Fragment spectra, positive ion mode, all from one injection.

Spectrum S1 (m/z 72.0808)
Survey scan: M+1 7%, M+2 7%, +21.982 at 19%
strong (>30%): 72.0809 [C4H10N+ precursor]
medium (5-30%): 56.0498 [C3H6N+ (loss of CH4)] 57.0577
weak (<5%): 54.1143 54.1669 55.0547 [C4H7+ (loss of NH3)] 57.0346 58.1569 69.2948 69.6227 70.0652
ID: Ion formula C4H10N+; adduct and structure open. Possibly formed in the source. Confidence 1.00. It comes off at 27.6 min. CE 53.

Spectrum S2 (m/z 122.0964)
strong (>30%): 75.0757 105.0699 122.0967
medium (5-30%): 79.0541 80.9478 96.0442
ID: Ion formula C8H12N+; adduct and structure open. The spectrum may be mixed. It comes off at 27.6 min. CE 53.

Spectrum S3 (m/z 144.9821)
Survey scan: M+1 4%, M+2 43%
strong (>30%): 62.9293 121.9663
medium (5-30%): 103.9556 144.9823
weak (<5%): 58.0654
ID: Likely inorganic or metal-containing ion. Confidence 0.80. It comes off at 27.6 min. CE 53.

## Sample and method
MS platform: Thermo Q Exactive Orbitrap
Preparation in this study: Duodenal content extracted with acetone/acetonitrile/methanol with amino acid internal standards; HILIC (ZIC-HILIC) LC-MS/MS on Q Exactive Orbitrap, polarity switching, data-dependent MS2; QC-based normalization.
Run type: pooled QC
Run details: material: Duodenum; sample source: Quality Control; chromatography: HILIC; Merck SeQuant ZIC-HILIC (150 x 2.1 mm, 5 µm)
Study: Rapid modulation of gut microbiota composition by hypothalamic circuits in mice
